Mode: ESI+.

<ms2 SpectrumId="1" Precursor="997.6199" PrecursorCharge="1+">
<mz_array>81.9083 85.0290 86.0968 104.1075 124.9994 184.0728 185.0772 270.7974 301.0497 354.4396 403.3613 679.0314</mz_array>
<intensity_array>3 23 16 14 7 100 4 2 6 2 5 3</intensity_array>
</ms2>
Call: By mass alone: 104.1075 C5H14NO+, 86.0968 C5H12N+, 85.0290 C4H5O2+.

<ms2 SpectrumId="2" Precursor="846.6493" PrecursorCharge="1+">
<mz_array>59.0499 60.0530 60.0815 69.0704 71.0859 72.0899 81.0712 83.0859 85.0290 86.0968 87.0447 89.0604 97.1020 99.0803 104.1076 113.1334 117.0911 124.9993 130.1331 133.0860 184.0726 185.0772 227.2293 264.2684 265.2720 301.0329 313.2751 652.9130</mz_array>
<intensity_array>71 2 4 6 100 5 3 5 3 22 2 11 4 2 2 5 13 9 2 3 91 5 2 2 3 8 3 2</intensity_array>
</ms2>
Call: By mass alone: 117.0911 C6H13O2+, 89.0604 C4H9O2+, 86.0968 C5H12N+, 71.0859 C5H11+, 69.0704 C5H9+, 59.0499 C3H7O+.

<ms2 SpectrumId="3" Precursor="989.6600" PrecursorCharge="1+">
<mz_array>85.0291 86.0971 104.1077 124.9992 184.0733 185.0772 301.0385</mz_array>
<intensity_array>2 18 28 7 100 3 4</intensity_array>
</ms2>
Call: By mass alone: 104.1077 C5H14NO+, 86.0971 C5H12N+. Possible markers: 104.1077 (choline).

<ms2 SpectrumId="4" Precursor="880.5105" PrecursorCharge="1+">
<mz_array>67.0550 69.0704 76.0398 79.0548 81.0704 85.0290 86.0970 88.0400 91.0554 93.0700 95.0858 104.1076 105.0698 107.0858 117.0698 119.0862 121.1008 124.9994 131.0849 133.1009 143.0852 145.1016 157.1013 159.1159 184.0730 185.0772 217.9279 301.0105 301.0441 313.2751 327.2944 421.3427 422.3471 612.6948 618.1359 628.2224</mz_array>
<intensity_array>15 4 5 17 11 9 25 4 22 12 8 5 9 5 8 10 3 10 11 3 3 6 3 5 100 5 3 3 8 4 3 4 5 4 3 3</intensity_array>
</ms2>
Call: By mass alone: 131.0849 C10H11+, 119.0862 C9H11+, 105.0698 C8H9+, 93.0700 C7H9+, 86.0970 C5H12N+, 81.0704 C6H9+, 79.0548 C6H7+, 67.0550 C5H7+.

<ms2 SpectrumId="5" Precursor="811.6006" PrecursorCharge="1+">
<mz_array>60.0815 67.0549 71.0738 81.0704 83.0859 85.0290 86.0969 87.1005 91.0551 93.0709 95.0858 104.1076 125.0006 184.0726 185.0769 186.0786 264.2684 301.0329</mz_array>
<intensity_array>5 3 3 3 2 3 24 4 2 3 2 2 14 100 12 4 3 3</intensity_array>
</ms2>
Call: Likely the lipid PC 38:4 (C46H84NO8P, [M+H]+). The selected precursor is its M+1 isotope peak.

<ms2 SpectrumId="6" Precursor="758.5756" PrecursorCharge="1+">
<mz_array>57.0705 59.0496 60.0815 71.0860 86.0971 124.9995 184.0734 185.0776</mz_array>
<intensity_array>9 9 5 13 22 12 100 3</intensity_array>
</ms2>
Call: By mass alone: 86.0971 C5H12N+, 71.0860 C5H11+, 59.0496 C3H7O+, 57.0705 C4H9+.

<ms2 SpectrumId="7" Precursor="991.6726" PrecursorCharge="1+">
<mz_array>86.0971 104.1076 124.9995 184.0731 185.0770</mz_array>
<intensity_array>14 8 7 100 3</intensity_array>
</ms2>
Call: Tentative composition C48H101N2O14P2+.

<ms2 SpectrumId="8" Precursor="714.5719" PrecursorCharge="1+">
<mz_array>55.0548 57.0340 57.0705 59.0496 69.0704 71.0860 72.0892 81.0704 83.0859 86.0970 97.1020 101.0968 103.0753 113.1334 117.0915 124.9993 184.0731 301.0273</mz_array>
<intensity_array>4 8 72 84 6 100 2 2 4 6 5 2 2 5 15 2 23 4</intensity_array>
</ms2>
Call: Main product ions: 117.0915 C6H13O2+, 71.0860 C5H11+, 59.0496 C3H7O+, 57.0705 C4H9+. Likely formula C37H76O11 ([M+NH4]+, ion C37H80NO11+).

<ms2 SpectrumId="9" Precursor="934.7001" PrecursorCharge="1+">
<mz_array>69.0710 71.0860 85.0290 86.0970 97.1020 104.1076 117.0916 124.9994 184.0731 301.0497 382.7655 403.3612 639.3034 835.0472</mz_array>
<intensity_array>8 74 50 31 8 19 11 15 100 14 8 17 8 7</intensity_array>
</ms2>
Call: By mass alone: 117.0916 C6H13O2+, 104.1076 C5H14NO+, 97.1020 C7H13+, 86.0970 C5H12N+, 85.0290 C4H5O2+, 71.0860 C5H11+. Possible markers: 104.1076 (choline).

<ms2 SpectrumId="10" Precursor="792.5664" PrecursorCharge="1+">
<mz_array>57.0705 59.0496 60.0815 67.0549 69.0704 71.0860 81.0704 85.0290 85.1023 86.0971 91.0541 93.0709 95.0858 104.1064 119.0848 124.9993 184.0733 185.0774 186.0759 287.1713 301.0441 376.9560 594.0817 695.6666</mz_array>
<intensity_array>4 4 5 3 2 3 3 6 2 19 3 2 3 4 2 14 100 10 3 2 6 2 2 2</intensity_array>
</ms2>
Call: By mass alone: 86.0971 C5H12N+, 85.0290 C4H5O2+.

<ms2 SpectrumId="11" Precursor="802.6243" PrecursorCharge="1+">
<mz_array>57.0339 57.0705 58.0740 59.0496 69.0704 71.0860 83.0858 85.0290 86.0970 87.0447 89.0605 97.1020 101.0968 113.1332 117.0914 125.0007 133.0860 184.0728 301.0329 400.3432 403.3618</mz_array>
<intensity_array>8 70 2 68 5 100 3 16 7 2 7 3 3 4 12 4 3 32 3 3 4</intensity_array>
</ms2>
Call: By mass alone: 117.0914 C6H13O2+, 89.0605 C4H9O2+, 86.0970 C5H12N+, 85.0290 C4H5O2+, 71.0860 C5H11+, 59.0496 C3H7O+, 57.0705 C4H9+, 57.0339 C3H5O+.

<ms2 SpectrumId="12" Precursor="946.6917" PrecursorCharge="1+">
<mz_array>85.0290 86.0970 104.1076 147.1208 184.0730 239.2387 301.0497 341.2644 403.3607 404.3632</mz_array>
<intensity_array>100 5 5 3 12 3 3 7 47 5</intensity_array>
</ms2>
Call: By mass alone: 104.1076 C5H14NO+, 86.0970 C5H12N+, 85.0290 C4H5O2+.

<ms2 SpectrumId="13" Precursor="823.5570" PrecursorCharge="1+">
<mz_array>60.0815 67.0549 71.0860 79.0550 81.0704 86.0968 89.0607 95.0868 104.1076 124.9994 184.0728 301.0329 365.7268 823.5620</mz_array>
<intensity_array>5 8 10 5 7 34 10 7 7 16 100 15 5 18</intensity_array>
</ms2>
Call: By mass alone: 104.1076 C5H14NO+, 86.0968 C5H12N+, 81.0704 C6H9+, 79.0550 C6H7+, 71.0860 C5H11+, 67.0549 C5H7+, 60.0815 C3H10N+.

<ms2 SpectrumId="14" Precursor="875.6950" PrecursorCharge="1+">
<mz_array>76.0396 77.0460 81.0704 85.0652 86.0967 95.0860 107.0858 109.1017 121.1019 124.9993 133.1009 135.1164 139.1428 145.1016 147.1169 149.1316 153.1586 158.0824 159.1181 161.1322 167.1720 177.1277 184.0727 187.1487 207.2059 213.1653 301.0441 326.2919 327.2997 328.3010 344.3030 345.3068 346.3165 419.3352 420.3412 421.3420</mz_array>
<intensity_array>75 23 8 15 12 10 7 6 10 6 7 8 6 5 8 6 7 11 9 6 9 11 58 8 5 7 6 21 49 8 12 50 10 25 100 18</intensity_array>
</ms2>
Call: By mass alone: 147.1169 C11H15+, 135.1164 C10H15+, 121.1019 C9H13+, 95.0860 C7H11+, 86.0967 C5H12N+, 85.0652 C5H9O+, 81.0704 C6H9+, 76.0396 C2H6NO2+.

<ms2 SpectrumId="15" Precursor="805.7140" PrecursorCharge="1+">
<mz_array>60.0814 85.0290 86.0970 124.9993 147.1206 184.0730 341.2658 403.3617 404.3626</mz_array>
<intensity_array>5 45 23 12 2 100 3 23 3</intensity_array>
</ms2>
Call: By mass alone: 86.0970 C5H12N+, 85.0290 C4H5O2+. Possible markers: 85.0290 (the acylcarnitine marker).

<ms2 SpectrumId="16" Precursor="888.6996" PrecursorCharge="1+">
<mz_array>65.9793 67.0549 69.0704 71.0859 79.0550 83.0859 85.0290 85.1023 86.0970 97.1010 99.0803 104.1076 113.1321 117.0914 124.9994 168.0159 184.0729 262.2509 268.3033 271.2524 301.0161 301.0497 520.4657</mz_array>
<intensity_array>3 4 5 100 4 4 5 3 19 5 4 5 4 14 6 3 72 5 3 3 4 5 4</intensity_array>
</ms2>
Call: By mass alone: 117.0914 C6H13O2+, 104.1076 C5H14NO+, 97.1010 C7H13+, 86.0970 C5H12N+, 71.0859 C5H11+.

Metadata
Source given for the study: Rattus norvegicus
Acquired on: Thermo Q Exactive HF-X Orbitrap
Method: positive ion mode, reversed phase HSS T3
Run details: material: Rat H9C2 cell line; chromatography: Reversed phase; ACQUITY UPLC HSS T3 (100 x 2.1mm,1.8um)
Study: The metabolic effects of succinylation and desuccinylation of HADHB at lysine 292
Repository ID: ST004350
